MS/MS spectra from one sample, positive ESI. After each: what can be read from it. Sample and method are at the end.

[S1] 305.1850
- 83.0855;4
- 126.0912;8 "C7H12NO+"
- 138.0914;5 "C8H12NO+"
- 180.1019;100 "C10H14NO2+"
- 181.1051;6
- 258.1323;12
- 286.1264;14
- 287.1304;4
The ion is C17H25N2O3+. A better scan would help confirm this. It comes off at 151 s.

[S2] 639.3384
- 83.0856;5 "C6H11+"
- 126.0913;6 "C7H12NO+"
- 127.0754;3
- 166.0862;13 "C9H12NO2+"
- 170.0812;6 "C8H12NO3+"
- 180.1018;9 "C10H14NO2+"
- 285.1586;3
- 345.1809;100 "C19H25N2O4+"
- 346.1841;9
- 470.2647;38 "C26H36N3O5+"
- 471.2684;6
- 514.2546;21 "C27H36N3O7+"
- 639.3389;37 "precursor"
Likely formula C34H46N4O8 ([M+H]+, ion C34H47N4O8+). Likely class: Tetrapyrroles and derivatives. It comes off at 151 s.

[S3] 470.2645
- 55.0547;7 "C4H7+"
- 83.0856;13 "C6H11+"
- 126.0912;13 "C7H12NO+"
- 166.0862;19 "C9H12NO2+"
- 178.0861;5 "C10H12NO2+"
- 180.1017;9 "C10H14NO2+"
- 194.0810;3
- 285.1590;5 "C17H21N2O2+"
- 344.1729;4
- 345.1809;100 "C19H25N2O4+"
- 346.1839;9
- 361.1068;4
- 407.1124;6
- 470.2647;77 "precursor"
Best ion formula, uncertain: C26H36N3O5+. Possibly formed in the source. It comes off at 152 s.

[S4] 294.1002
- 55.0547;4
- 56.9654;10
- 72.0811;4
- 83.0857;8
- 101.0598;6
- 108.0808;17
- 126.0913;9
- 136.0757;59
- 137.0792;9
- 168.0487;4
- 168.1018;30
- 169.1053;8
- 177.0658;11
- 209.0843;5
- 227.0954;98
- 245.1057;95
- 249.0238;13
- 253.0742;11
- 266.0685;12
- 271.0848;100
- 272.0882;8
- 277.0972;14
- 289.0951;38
Losses from the precursor: C2H4 to 266.0685. Low-mass fragments fit 108.0808 C7H10N+, 83.0857 C6H11+. Formula: undetermined. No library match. It comes off at 161 s.

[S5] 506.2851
- 55.0547;3
- 83.0858;5 "C6H11+"
- 86.0964;5 "C5H12N+"
- 126.0915;7 "C7H12NO+"
- 127.0325;5
- 138.0912;3
- 148.0734;14
- 166.0860;5 "C9H12NO2+"
- 168.1020;7 "C9H14NO2+"
- 180.1019;100 "C10H14NO2+"
- 181.1056;6
- 257.1281;4
- 287.1747;6
- 288.1575;4
- 303.1328;4
- 305.1853;18
- 320.1240;4 "C13H23NO6P+"
- 331.1659;4 "C16H28O5P+"
- 349.1758;9 "C16H30O6P+"
- 474.2587;6 "C23H41NO7P+ (CH4O lost)"
A weak lead: PC 16:1;O, C24H46NO9P, [M+H-H2O]+. A better scan would help confirm this. It comes off at 163 s.

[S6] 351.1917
- 86.0964;4
- 93.0698;3
- 94.0652;4
- 95.0856;8 "C7H11+"
- 124.0757;4
- 126.0914;7 "C7H12NO+"
- 136.0758;10 "C8H10NO+"
- 138.0914;14 "C8H12NO+"
- 148.0756;45 "C9H10NO+"
- 150.0916;3
- 152.0706;4
- 166.0862;100 "C9H12NO2+"
- 167.0896;3
- 194.0811;13 "C10H12NO3+"
- 208.0971;3
- 231.1492;19 "C14H19N2O+"
- 259.1434;4
- 273.1594;25 "C16H21N2O2+ (C2H6O3 lost)"
- 275.1755;3
- 291.1696;20 "C16H23N2O3+ (C2H4O2 lost)"
- 301.1541;8 "C17H21N2O3+ (CH6O2 lost)"
- 319.1645;7 "C17H23N2O4+ (CH4O lost)"
- 333.1805;4
Best ion formula, uncertain: C18H27N2O5+. It comes off at 150 s.

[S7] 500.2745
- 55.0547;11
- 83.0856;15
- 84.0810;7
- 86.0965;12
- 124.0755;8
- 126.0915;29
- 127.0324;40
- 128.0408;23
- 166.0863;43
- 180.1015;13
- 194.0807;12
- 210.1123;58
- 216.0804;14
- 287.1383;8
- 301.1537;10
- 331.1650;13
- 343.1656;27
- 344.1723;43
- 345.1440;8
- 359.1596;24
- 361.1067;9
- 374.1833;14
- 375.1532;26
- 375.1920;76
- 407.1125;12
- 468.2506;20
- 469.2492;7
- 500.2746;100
Losses from the precursor: CH4O to 468.2506. Low-mass fragments fit 86.0965 C5H12N+, 84.0810 C5H10N+, 83.0856 C6H11+, 55.0547 C4H7+. Possible markers: 86.0965 (leucine or isoleucine immonium). Formula candidates: C27H38N3O6+ 0.10. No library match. It comes off at 153 s.

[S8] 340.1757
- 55.0547;13 "C4H7+"
- 72.0810;9 "C4H10N+"
- 81.0700;3
- 83.0856;37 "C6H11+"
- 84.0807;3
- 86.0965;4
- 114.0911;4
- 126.0913;100 "C7H12NO+"
- 127.0948;4
- 154.0861;15 "C8H12NO2+"
- 164.0706;20 "C9H10NO2+"
- 172.0965;7 "C8H14NO3+"
- 194.1178;6 "C11H16NO2+"
- 196.0968;34 "C10H14NO3+"
- 197.0999;4
- 212.1279;7 "C11H18NO3+"
- 275.1754;8
- 276.1785;4
- 321.1809;13
- 322.1830;5
- 340.1732;21 "precursor"
Best ion formula, uncertain: C17H26NO6+. A better scan would help confirm this. It comes off at 151 s.

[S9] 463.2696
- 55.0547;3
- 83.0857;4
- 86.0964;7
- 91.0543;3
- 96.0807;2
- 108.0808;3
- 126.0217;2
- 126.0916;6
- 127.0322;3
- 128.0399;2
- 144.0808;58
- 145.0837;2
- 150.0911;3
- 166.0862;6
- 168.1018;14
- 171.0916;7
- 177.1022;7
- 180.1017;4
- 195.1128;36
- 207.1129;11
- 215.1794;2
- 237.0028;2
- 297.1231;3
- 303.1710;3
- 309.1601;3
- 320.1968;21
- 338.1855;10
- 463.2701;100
Low-mass fragments fit 171.0916 C11H11N2+, 144.0808 C10H10N+, 126.0916 C7H12NO+, 108.0808 C7H10N+, 91.0543 C7H7+, 86.0964 C5H12N+, 83.0857 C6H11+, 55.0547 C4H7+. Formula candidates: C27H35N4O3+ 0.17. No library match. It comes off at 163 s.

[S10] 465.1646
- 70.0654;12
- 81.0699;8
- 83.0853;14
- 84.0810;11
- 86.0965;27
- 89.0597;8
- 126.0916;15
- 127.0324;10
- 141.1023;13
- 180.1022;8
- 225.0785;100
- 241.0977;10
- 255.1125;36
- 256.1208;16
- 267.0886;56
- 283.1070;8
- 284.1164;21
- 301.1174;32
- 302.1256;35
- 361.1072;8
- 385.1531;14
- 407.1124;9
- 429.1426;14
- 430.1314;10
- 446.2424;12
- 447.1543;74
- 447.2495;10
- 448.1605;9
Losses from the precursor: H2O to 447.1543, 2 H2O to 429.1426. Formula candidates: C25H25N2O7+ 0.69; C17H29N4O9S+ 0.11. Top candidate: [M+H]+ of C25H24N2O7. Under C25H25N2O7+: fragment formulas: 447.1543 C25H23N2O6+, 429.1426 C25H21N2O5+, 407.1124 C23H19O7+, 385.1531 C24H21N2O3+, 361.1072 C22H17O5+, 301.1174 C16H17N2O4+, 283.1070 C16H15N2O3+, 255.1125 C15H15N2O2+, 241.0977 C14H13N2O2+, 180.1022 C10H14NO2+, 141.1023 C7H13N2O+, 126.0916 C7H12NO+, 86.0965 C5H12N+, 84.0810 C5H10N+, 83.0853 C6H11+, 81.0699 C6H9+, 70.0654 C4H8N+. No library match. It comes off at 154 s.

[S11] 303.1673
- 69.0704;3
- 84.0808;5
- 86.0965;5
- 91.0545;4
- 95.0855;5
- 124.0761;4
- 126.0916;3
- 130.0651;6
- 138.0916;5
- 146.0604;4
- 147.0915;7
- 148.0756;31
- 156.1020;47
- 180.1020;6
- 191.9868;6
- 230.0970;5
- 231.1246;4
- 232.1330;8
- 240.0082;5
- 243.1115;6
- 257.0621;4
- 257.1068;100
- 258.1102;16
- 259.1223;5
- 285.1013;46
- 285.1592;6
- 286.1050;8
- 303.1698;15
Low-mass fragments fit 147.0915 C9H11N2+. Formula: undetermined. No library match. It comes off at 160 s.

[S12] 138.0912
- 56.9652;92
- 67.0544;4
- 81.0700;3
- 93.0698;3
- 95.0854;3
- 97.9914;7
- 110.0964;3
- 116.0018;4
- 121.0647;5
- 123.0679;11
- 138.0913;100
The ion is C8H12NO+. It comes off at 159 s.

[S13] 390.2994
- 81.0699;30 "C6H9+"
- 95.0854;22 "C7H11+"
- 105.0697;18 "C8H9+"
- 107.0854;26 "C8H11+"
- 109.1010;19 "C8H13+"
- 119.0854;16 "C9H11+"
- 121.1010;16 "C9H13+"
- 123.0802;19 "C8H11O+"
- 125.0959;44 "C8H13O+"
- 133.1010;13 "C10H13+"
- 135.0802;24 "C9H11O+"
- 135.1165;16 "C10H15+"
- 145.1010;23 "C11H13+"
- 147.1166;30 "C11H15+"
- 149.1323;23 "C11H17+"
- 159.1167;19 "C12H15+"
- 161.1323;18 "C12H17+"
- 163.1479;22 "C12H19+"
- 199.1478;19 "C15H19+"
- 213.1635;13 "C16H21+"
- 215.1792;35 "C16H23+"
- 227.1429;50
- 245.1532;47 "C16H21O2+"
- 309.2564;69 "C23H33+ (CH7NO3 lost)"
- 319.2414;15 "C24H31+ (H9NO3 lost)"
- 337.2518;73 "C24H33O+ (2 H2O + NH3 lost)"
- 355.2629;95 "C24H35O2+ (H2O + NH3 lost)"
- 390.3000;100 "precursor"
Best ion formula, uncertain: C24H40NO3+. Likely class: Steroids and steroid derivatives. It comes off at 159 s.

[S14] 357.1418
- 67.0545;5 "C5H7+"
- 69.0702;7 "C5H9+"
- 71.0494;7 "C4H7O+"
- 73.0287;16 "C3H5O2+"
- 81.0700;9 "C6H9+"
- 83.0857;5 "C6H11+"
- 84.0807;6 "C5H10N+"
- 86.0965;11 "C5H12N+"
- 89.0596;15
- 91.0541;6 "C7H7+"
- 93.0699;9 "C7H9+"
- 95.0855;8 "C7H11+"
- 105.0699;7 "C8H9+"
- 107.0854;7 "C8H11+"
- 109.1011;8 "C8H13+"
- 119.0852;5 "C9H11+"
- 126.0912;8 "C7H12NO+"
- 131.0857;6 "C10H11+"
- 133.0859;7
- 133.1014;7 "C10H13+"
- 147.1167;12 "C11H15+"
- 148.0755;6 "C9H10NO+"
- 175.1116;6 "C12H15O+"
- 193.1224;8 "C12H17O2+"
- 281.1252;34 "C15H18N2NaO2+ (C2H4O3 lost)"
- 325.1155;100 "C16H18N2NaO4+ (CH4O lost)"
- 326.1188;10
- 357.1422;29 "precursor"
Likely formula C17H22N2O5 ([M+Na]+, ion C17H22N2NaO5+). This ion alone may not settle the call. It comes off at 152 s.

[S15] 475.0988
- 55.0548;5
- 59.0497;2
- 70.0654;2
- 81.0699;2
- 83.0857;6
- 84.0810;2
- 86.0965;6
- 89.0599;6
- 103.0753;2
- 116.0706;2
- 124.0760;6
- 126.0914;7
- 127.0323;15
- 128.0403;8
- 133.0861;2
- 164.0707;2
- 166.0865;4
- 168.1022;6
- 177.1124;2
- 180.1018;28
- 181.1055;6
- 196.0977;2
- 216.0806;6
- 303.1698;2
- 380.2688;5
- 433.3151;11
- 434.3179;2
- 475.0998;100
Low-mass fragments fit 133.0861 C6H13O3+, 124.0760 C7H10NO+, 116.0706 C5H10NO2+, 89.0599 C4H9O2+, 86.0965 C5H12N+, 84.0810 C5H10N+, 83.0857 C6H11+, 81.0699 C6H9+, 70.0654 C4H8N+, 59.0497 C3H7O+, 55.0548 C4H7+. Possible markers: 89.0599 (polyethylene glycol unit), 86.0965 (leucine or isoleucine immonium). Formula: undetermined. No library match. It comes off at 155 s.

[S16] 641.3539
- 83.0856;6 "C6H11+"
- 108.0807;18 "C7H10N+"
- 126.0913;22 "C7H12NO+"
- 136.0755;4
- 150.0913;32 "C9H12NO+"
- 168.1019;73 "C9H14NO2+"
- 178.0862;32 "C10H12NO2+"
- 196.0967;20 "C10H14NO3+"
- 233.1653;3
- 275.1750;28 "C16H23N2O2+"
- 293.1854;11 "C16H25N2O3+"
- 303.1695;48 "C17H23N2O3+"
- 304.1726;4
- 321.1807;100 "C17H25N2O4+"
- 322.1838;10
- 484.2432;5 "C26H34N3O6+"
Best ion formula, uncertain: C34H49N4O8+. This ion alone may not settle the call. It comes off at 155 s.

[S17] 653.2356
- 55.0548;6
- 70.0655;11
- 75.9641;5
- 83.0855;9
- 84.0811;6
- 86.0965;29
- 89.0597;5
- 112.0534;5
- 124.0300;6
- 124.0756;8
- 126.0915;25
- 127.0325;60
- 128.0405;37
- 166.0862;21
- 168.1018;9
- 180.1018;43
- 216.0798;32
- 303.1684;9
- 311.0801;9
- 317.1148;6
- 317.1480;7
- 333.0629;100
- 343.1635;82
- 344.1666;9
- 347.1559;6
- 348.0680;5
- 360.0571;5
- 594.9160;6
Low-mass fragments fit 126.0915 C7H12NO+, 89.0597 C4H9O2+, 86.0965 C5H12N+, 84.0811 C5H10N+, 83.0855 C6H11+, 70.0655 C4H8N+, 55.0548 C4H7+. Possible markers: 86.0965 (leucine or isoleucine immonium). Formula: undetermined. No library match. It comes off at 157 s.

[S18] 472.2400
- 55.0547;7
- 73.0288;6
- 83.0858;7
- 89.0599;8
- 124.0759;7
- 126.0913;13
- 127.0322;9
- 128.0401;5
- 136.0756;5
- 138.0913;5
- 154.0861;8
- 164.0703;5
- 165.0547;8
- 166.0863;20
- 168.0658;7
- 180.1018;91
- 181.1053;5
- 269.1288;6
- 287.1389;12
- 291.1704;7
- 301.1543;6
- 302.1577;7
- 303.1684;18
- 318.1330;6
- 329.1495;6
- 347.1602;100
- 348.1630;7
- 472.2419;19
Low-mass fragments fit 168.0658 C8H10NO3+, 89.0599 C4H9O2+, 83.0858 C6H11+, 73.0288 C3H5O2+, 55.0547 C4H7+. Formula: undetermined. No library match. It comes off at 162 s.

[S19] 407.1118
- 287.1061;8 "C20H15O2+"
- 315.1008;100 "C21H15O3+ (C2H4O4 lost)"
- 316.1045;12
- 361.1071;89 "C22H17O5+ (CH2O2 lost)"
- 362.1104;10
- 407.1126;15 "precursor"
Likely formula C23H18O7 ([M+H]+, ion C23H19O7+). It comes off at 154 s.

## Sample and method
Source given for the study: environmental samples
Acquired on: Q Exactive
Preparation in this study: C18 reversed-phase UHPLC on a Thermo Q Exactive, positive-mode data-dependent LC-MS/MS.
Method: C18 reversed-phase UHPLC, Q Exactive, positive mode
Study: EMP 500 Metabolomics
Keywords: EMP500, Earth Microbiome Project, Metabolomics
